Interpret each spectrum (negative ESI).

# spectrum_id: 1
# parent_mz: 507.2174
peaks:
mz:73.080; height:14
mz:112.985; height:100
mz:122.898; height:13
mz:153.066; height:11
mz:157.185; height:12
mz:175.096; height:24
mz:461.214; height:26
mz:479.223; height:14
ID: Mass differences fit CO to 479.223, CH2O2 to 461.214. Formula: undetermined. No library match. RT 1.6 min. Energy setting: 35.

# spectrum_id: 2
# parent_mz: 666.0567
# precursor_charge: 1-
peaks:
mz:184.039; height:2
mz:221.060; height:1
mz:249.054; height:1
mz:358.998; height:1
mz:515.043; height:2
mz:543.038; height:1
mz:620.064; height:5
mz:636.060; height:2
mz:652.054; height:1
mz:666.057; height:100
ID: Candidate ion formulas, none certain: C19H25NO23P- (score 0.08, explains 100%). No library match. RT 1.7 min. Energy setting: 35.

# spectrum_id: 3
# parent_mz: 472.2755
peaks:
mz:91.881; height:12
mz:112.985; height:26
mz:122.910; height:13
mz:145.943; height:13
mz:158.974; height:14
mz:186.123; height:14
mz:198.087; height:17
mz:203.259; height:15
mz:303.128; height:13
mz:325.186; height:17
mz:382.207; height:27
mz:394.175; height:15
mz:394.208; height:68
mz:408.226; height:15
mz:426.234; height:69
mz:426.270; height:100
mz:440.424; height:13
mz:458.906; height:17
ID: The ion is C21H38N5O7-. A better scan would help confirm this. The spectrum may be mixed. RT 1.7 min. Energy setting: 35.
Annotated peaks: m/z 186.123 C8H16N3O2- | m/z 198.087 C8H12N3O3- | m/z 303.128 C11H19N4O6- | m/z 325.186 C15H25N4O4- | m/z 382.207 C17H28N5O5- (loss of C4H10O2) | m/z 394.208 C18H28N5O5- (loss of C3H10O2) | m/z 408.226 C19H30N5O5- (loss of C2H8O2) | m/z 426.234 C19H32N5O6- (loss of C2H6O) | m/z 426.270 C20H36N5O5- (loss of CH2O2)

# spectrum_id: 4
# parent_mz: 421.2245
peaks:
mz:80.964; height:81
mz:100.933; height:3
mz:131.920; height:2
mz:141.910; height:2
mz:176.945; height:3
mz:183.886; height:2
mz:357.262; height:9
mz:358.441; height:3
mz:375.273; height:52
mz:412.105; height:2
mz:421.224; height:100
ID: [M-H]- of C20H38O7S; probably Docusate, CCCCC(CC)COC(=O)CC(C(=O)OCC(CC)CCCC)S(=O)(=O)O or a near isomer. Likely class: Fatty Acyls. A better scan would help confirm this. The spectrum may be mixed. RT 1.8 min. Energy setting: 35.
Annotated peaks: m/z 80.964 HO3S- | m/z 357.262 C20H37O5- (loss of O2S) | m/z 421.224 precursor
Chance of each structure for C20H38O7S [M-H]-: Docusate, CCCCC(CC)COC(=O)CC(C(=O)OCC(CC)CCCC)S(=O)(=O)O (0.46) | 1,4-dioctoxy-1,4-dioxobutane-2-sulfonic acid, CCCCCCCCOC(=O)CC(C(=O)OCCCCCCCC)S(=O)(=O)O (0.09) | CC(COC(=O)CC(C(=O)OCC(C)CC(C)(C)C)S(=O)(=O)O)CC(C)(C)C (0.06) | 1,4-di(octan-3-yloxy)-1,4-dioxobutane-2-sulfonic acid, CCCCCC(CC)OC(=O)CC(C(=O)OC(CC)CCCCC)S(=O)(=O)O (0.04) | 2,3-bis(2-ethylhexyl)-2-sulfobutanedioic acid, CCCCC(CC)CC(C(=O)O)C(CC(CC)CCCC)(C(=O)O)S(=O)(=O)O (0.03) | other (0.32)

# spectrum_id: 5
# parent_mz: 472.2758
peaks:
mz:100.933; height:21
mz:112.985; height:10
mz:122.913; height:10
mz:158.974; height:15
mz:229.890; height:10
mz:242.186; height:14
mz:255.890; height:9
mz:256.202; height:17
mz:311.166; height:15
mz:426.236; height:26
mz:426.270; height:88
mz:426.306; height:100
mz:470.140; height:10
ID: Ion formula probably C21H38N5O7-. A better scan would help confirm this. The spectrum may be mixed. RT 1.8 min. Energy setting: 35.
Annotated peaks: m/z 242.186 C12H24N3O2- | m/z 256.202 C13H26N3O2- | m/z 426.236 C19H32N5O6- (loss of C2H6O) | m/z 426.270 C20H36N5O5- (loss of CH2O2)

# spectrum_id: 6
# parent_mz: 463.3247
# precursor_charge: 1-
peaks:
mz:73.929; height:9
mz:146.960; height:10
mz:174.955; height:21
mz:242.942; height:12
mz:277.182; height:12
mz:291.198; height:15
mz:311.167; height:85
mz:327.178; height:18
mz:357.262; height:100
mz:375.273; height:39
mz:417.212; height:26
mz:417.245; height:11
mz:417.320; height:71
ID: Mass differences fit CH2O2 to 417.320. Candidate ion formulas, none certain: C28H47O3S- (score 0.25, explains 61%). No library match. RT 1.9 min. Energy setting: 35.

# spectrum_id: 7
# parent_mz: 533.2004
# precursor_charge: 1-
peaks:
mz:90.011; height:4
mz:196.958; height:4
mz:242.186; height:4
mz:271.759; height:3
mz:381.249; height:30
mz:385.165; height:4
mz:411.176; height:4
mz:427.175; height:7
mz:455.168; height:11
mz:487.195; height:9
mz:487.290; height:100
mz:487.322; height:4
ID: Ion formula probably C27H33O11-. A better scan would help confirm this. Some main peaks are unassigned, so the spectrum may be mixed. RT 1.9 min. Energy setting: 35.

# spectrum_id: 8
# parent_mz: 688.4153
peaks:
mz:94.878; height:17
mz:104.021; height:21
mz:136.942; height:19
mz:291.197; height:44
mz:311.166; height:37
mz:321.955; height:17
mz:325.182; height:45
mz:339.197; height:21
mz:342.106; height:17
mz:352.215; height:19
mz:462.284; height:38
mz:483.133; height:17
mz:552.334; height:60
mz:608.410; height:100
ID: C32H59ClN7O7-; most likely C32H59N7O7 as [M+Cl]-. No structure assigned. A better scan would help confirm this. RT 1.9 min. Energy setting: 35.

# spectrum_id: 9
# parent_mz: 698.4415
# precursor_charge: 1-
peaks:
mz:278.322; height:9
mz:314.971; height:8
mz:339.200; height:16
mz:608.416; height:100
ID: C33H60N7O9-; most likely C32H59N7O7 as [M+HCOO]-. No structure assigned. Likely class: Carboxylic acids and derivatives. A better scan would help confirm this. RT 2.0 min. Energy setting: 35.

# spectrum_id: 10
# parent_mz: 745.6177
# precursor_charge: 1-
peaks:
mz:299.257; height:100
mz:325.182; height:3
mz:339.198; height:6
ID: Candidate ion formulas, none certain: C42H86N2O6P- (score 0.31, explains 87%). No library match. RT 2.0 min. Energy setting: 35.

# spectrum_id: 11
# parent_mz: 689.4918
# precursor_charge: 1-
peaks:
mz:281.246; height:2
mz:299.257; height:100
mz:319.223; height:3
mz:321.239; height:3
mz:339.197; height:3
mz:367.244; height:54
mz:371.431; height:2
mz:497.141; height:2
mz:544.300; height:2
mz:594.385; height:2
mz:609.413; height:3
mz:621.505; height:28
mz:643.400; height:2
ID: Candidate ion formulas, none certain: C48H65O3- (score 0.13, explains 61%). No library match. RT 2.0 min. Energy setting: 35.

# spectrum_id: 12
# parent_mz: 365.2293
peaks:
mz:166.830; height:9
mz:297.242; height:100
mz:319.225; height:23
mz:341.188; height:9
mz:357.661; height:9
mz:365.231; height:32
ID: Candidate ion formulas, none certain: C21H33O5- (score 0.39, explains 62%). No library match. The spectrum may be mixed. RT 2.0 min. Energy setting: 35.

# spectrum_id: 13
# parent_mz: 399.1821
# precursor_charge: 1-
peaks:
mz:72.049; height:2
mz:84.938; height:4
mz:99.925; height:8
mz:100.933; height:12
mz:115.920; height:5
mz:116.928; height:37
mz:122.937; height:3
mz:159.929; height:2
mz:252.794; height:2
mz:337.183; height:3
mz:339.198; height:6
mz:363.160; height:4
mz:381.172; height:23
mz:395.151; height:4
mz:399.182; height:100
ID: Mass differences fit H2O to 381.172, 2 H2O to 363.160. Formula: undetermined. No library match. RT 2.0 min. Energy setting: 35.

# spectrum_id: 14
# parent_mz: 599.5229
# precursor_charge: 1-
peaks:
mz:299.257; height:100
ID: The ion is C36H71O6-. A better scan would help confirm this. RT 2.1 min. Energy setting: 35.
Annotated peaks: m/z 299.257 C18H35O3-

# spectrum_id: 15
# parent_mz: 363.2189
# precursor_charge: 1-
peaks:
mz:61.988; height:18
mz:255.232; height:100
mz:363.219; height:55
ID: Ion formula probably C18H35O5S-. RT 2.1 min. Energy setting: 35.
Annotated peaks: m/z 255.232 C16H31O2- | m/z 363.219 precursor

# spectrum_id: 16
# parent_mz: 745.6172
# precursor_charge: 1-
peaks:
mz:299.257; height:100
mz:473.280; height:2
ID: Candidate ion formulas, none certain: C43H85O9- (score 0.52, explains 83%); C50H81O4- (score 0.22, explains 83%); C42H86N2O6P- (score 0.10, explains 83%). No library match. RT 2.1 min. Energy setting: 35.

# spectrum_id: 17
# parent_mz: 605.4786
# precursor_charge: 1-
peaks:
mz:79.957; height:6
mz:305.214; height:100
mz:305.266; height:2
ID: Candidate ion formulas, none certain: C37H65O6- (score 0.70, explains 51%). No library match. RT 2.1 min. Energy setting: 35.

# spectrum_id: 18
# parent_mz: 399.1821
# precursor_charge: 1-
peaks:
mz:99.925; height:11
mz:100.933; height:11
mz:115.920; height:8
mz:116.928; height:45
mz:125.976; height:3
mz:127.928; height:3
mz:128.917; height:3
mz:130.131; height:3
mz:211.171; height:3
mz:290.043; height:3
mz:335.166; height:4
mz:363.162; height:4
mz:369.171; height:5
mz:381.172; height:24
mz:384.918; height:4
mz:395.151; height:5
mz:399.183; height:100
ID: Mass differences fit H2O to 381.172, CH2O to 369.171. Formula: undetermined. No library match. RT 2.2 min. Energy setting: 35.

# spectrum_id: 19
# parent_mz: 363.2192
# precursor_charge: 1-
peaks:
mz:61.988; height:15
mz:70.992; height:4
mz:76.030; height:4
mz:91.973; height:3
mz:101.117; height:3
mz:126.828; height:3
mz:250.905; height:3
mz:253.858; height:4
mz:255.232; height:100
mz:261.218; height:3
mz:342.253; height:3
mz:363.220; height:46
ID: Ion formula probably C18H35O5S-. RT 2.2 min. Energy setting: 35.
Annotated peaks: m/z 255.232 C16H31O2- | m/z 363.220 precursor

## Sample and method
Organism: Homo sapiens
Mass spectrometer: Obitrap ID-X Tribrid
Time: 834 days post-mortem
Clinical group: deceased body donor
Decomposition stage: Skeletonised
Method: HILIC, negative ESI, metabolomics
Material: tibial bone
Project: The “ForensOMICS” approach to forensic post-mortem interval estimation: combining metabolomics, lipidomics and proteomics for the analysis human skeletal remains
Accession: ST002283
